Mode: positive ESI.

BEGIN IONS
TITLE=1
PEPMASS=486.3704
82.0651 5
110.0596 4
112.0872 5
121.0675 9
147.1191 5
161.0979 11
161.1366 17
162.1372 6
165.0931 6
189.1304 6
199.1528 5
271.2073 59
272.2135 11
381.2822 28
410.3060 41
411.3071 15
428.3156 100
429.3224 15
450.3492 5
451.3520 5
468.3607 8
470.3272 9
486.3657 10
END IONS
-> Best ion formula, uncertain: C29H48N3O3+. Confidence 0.60. RT 4.8 min.
Peaks:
82.0651 C5H8N+
112.0872 C5H10N3+
147.1191 C11H15+
161.0979 C11H13O+
165.0931 C10H13O2+
189.1304 C13H17O+
271.2073 C19H27O+
381.2822 C26H37O2+
410.3060 C27H40NO2+
450.3492 C29H44N3O+
468.3607 C29H46N3O2+

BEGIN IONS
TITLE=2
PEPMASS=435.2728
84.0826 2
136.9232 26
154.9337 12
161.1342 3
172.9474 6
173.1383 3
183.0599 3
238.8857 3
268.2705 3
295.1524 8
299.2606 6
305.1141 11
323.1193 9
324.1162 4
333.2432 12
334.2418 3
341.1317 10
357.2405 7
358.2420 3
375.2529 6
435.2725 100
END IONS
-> Losses from the precursor: C2H4O2 to 375.2529. Fragments with one fitting formula: 161.1342 C12H17+, 84.0826 C5H10N+. RT 6.0 min.

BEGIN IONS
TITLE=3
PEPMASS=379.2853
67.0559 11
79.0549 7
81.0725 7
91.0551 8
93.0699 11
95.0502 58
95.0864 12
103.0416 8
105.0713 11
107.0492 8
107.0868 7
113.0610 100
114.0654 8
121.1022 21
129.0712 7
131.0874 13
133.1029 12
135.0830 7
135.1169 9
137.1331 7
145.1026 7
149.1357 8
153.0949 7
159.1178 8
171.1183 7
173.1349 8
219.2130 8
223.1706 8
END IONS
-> C23H39O4+; most likely C23H38O4 as [M+H]+. No structure assigned. Confidence 0.71. RT 7.7 min.
Structure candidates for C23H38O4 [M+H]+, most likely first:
Persenone A, CCCCCC=CCC=CCCCCCC=CC(=O)CC(O)COC(C)=O, p=0.49
not listed, p=0.51
Peaks:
67.0559 C5H7+
79.0549 C6H7+
91.0551 C7H7+
93.0699 C7H9+
95.0502 C6H7O+
95.0864 C7H11+
105.0713 C8H9+
107.0492 C7H7O+
107.0868 C8H11+
113.0610 C6H9O2+
121.1022 C9H13+
129.0712 C10H9+
131.0874 C10H11+
133.1029 C10H13+
135.0830 C9H11O+
135.1169 C10H15+
137.1331 C10H17+
145.1026 C11H13+
159.1178 C12H15+
171.1183 C13H15+
173.1349 C13H17+
219.2130 C16H27+
223.1706 C14H23O2+

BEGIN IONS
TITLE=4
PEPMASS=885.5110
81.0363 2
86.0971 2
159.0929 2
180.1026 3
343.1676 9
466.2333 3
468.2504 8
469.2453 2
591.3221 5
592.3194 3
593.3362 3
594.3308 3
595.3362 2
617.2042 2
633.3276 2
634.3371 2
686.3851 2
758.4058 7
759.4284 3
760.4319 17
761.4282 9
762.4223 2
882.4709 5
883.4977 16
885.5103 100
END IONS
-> Fragments with one fitting formula: 159.0929 C10H11N2+, 86.0971 C5H12N+. RT 4.7 min.

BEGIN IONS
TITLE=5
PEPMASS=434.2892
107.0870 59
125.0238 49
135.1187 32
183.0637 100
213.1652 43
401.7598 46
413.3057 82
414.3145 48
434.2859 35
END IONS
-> Best ion formula, uncertain: C23H41NNaO5+. This ion alone may not settle the call. Confidence 0.87. RT 5.4 min.
Peaks:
107.0870 C8H11+
125.0238 C6H5O3+
135.1187 C10H15+
183.0637 C7H12NaO4+
213.1652 C16H21+

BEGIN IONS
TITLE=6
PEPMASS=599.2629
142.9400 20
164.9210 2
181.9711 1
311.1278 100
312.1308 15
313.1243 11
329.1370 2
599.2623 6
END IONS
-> Ranked ion formulas (unconfirmed): C31H44KO9+ (score 0.10, explains 95%). RT 5.8 min.

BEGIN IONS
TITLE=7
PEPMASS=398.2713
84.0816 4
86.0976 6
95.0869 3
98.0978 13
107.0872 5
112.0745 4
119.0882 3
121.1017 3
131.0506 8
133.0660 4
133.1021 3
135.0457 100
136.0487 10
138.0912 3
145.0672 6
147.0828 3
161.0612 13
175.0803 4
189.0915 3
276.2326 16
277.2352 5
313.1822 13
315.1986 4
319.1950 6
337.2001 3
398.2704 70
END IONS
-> Tentatively O=C(C=CCCCCCCCCC=Cc1ccc2c(c1)OCO2)N1CCCCC1 or a related isomer (C25H35NO3, [M+H]+). Confidence 0.55. RT 7.8 min.
Structure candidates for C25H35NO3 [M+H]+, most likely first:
O=C(C=CCCCCCCCCC=Cc1ccc2c(c1)OCO2)N1CCCCC1, p=0.55
not listed, p=0.45
Peaks:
84.0816 C5H10N+
86.0976 C5H12N+
98.0978 C6H12N+
107.0872 C8H11+
131.0506 C9H7O+
135.0457 C8H7O2+
145.0672 C10H9O+
161.0612 C10H9O2+
276.2326 C18H30NO+
313.1822 C20H25O3+
315.1986 C20H27O3+
398.2704 precursor

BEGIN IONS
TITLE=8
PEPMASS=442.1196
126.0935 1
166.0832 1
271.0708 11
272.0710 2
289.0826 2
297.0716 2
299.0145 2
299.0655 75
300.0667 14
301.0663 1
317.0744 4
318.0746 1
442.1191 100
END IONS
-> [M+Na]+ of C20H19F2N3O5, probably Dolutegravir, CC1CCOC2Cn3cc(C(=O)NCc4ccc(F)cc4F)c(=O)c(O)c3C(=O)N12. Class: Pyridines and derivatives. Confidence 0.87. RT 4.6 min.
Structure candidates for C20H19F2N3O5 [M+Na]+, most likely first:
Dolutegravir, CC1CCOC2Cn3cc(C(=O)NCc4ccc(F)cc4F)c(=O)c(O)c3C(=O)N12, p=0.87
not listed, p=0.13

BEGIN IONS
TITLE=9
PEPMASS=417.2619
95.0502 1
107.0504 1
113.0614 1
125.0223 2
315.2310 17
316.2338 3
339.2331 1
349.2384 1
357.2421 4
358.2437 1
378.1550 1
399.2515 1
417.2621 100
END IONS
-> Losses from the precursor: C2H4O2 to 357.2421. Ranked ion formulas (unconfirmed): C23H38NaO5+ (score 0.21, explains 78%). RT 6.3 min.

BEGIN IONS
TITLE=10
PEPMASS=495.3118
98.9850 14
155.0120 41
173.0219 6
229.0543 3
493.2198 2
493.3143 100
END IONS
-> Best ion formula, uncertain: C24H48O8P+. This scan alone may not settle the call. Much of the strong signal is not assigned to this ion. RT 7.1 min.

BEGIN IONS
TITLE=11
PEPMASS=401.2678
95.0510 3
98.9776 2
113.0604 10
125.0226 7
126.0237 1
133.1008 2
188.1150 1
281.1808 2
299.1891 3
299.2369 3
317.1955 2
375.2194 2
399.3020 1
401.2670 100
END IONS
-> Best ion formula, uncertain: C23H38NaO4+. This scan alone may not settle the call. Confidence 0.77. RT 7.7 min.
Peaks:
95.0510 C6H7O+
113.0604 C6H9O2+
125.0226 C4H6NaO3+
299.2369 C19H32NaO+
401.2670 precursor

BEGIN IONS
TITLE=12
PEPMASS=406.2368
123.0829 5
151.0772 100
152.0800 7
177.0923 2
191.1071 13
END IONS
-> Likely guineensine, CC(C)CNC(=O)C=CC=CCCCCCCC=Cc1ccc2c(c1)OCO2 or a close isomer (C24H33NO3, [M+Na]+). This ion alone may not settle the call. Confidence 0.79. RT 7.4 min.
Peaks:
123.0829 C8H11O+
151.0772 C9H11O2+

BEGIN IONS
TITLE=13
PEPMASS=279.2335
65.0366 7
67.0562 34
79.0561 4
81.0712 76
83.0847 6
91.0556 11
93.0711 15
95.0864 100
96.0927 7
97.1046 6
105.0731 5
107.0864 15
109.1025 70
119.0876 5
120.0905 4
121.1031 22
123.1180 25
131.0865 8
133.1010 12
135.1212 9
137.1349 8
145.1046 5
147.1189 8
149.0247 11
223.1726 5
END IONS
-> Likely the lipid FA 18:3 (C18H30O2, [M+H]+). Confidence 0.81. RT 7.5 min.
Peaks:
79.0561 C6H7+
81.0712 C6H9+
91.0556 C7H7+
93.0711 C7H9+
95.0864 C7H11+
107.0864 C8H11+
109.1025 C8H13+
119.0876 C9H11+
121.1031 C9H13+
123.1180 C9H15+
131.0865 C10H11+
137.1349 C10H17+
147.1189 C11H15+
223.1726 C14H23O2+

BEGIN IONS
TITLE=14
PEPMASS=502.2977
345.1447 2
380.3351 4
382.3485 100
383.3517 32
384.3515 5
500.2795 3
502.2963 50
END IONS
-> C27H45NNaO4S+; most likely C27H45NO4S as [M+Na]+. No structure assigned. Class: Steroids and steroid derivatives. This ion alone may not settle the call. Confidence 0.73. RT 4.5 min.
Peaks:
380.3351 C25H43NNa+
382.3485 C25H45NNa+
502.2963 precursor

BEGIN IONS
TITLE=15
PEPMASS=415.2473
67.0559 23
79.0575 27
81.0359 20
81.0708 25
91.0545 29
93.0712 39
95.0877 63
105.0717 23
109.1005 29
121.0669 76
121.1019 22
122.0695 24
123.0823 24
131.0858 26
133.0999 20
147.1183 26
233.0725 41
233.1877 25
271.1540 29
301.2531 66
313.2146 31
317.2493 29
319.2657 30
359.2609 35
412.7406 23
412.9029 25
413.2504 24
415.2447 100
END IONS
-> Fragments with one fitting formula: 147.1183 C11H15+, 123.0823 C8H11O+, 121.0669 C8H9O+, 105.0717 C8H9+, 95.0877 C7H11+, 93.0712 C7H9+, 81.0708 C6H9+, 67.0559 C5H7+. RT 6.5 min.

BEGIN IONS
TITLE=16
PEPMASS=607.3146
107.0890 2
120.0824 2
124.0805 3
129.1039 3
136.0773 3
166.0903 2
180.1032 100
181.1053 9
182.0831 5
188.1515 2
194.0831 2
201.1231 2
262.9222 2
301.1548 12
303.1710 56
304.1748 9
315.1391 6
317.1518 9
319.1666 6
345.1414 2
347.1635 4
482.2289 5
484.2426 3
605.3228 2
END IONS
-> C33H43N4O7+; most likely C33H42N4O7 as [M+H]+. No structure assigned. Confidence 0.88. RT 4.4 min.
Peaks:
180.1032 C10H14NO2+
182.0831 C9H12NO3+
317.1518 C17H21N2O4+
347.1635 C18H23N2O5+

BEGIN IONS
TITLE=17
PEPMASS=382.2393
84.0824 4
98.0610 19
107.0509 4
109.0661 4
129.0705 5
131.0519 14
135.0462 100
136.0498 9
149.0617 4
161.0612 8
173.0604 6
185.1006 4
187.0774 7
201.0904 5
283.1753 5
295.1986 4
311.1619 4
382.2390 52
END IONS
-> Tentatively O=C(C=CC=CCCCCCCC=Cc1ccc2c(c1)OCO2)N1CCCC1 or a related isomer (C24H31NO3, [M+H]+). Class: Benzodioxoles. Confidence 0.60. RT 7.3 min.
Structure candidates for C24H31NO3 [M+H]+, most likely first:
O=C(C=CC=CCCCCCCC=Cc1ccc2c(c1)OCO2)N1CCCC1, p=0.60
CC(C)CNC(=O)C=CC=CCCCCC=CC=Cc1ccc2c(c1)OCO2 (in silico), p=0.03
not listed, p=0.37
Peaks:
84.0824 C5H10N+
98.0610 C5H8NO+
107.0509 C7H7O+
129.0705 C10H9+
135.0462 C8H7O2+
161.0612 C10H9O2+
173.0604 C11H9O2+
187.0774 C12H11O2+
382.2390 precursor

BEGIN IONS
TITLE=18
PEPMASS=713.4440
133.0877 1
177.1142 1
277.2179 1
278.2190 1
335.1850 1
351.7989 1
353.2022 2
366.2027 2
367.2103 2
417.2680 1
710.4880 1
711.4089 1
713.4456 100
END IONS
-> Best ion formula, uncertain: C36H66NaO12+. This scan alone may not settle the call. Confidence 0.57. RT 6.8 min.
Structure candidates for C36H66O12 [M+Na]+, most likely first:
Octoxynol-11, CC(C)(C)CC(C)(C)c1ccc(OCCOCCOCCOCCOCCOCCOCCOCCOCCOCCOCCO)cc1, p=0.30
not listed, p=0.70
Peaks:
133.0877 C6H13O3+
177.1142 C8H17O4+
417.2680 C23H38NaO5+
713.4456 precursor

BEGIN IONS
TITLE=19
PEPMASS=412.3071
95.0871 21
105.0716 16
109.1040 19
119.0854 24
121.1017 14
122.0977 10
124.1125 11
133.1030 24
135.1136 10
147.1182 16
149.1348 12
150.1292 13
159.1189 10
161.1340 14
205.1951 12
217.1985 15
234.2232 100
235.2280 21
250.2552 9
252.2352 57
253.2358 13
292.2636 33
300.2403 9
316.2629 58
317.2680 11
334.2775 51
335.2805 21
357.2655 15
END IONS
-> Best ion formula, uncertain: C23H42NO5+. Confidence 0.89. RT 5.4 min.
Peaks:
95.0871 C7H11+
105.0716 C8H9+
119.0854 C9H11+
121.1017 C9H13+
122.0977 C8H12N+
124.1125 C8H14N+
133.1030 C10H13+
147.1182 C11H15+
149.1348 C11H17+
150.1292 C10H16N+
159.1189 C12H15+
161.1340 C12H17+
217.1985 C16H25+
234.2232 C16H28N+
250.2552 C17H32N+
252.2352 C16H30NO+
334.2775 C21H36NO2+
357.2655 C20H37O5+

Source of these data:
Species: Homo sapiens
Acquired on: maXis
Preparation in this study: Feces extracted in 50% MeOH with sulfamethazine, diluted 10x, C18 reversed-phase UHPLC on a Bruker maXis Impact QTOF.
Sample metadata: extract: 50% methanol; material: feces; method: C18 RP-UHPLC, Bruker maXis Impact; clinical group: HIV infection with opioid and methamphetamine addiction; treatment: no buffer
Title: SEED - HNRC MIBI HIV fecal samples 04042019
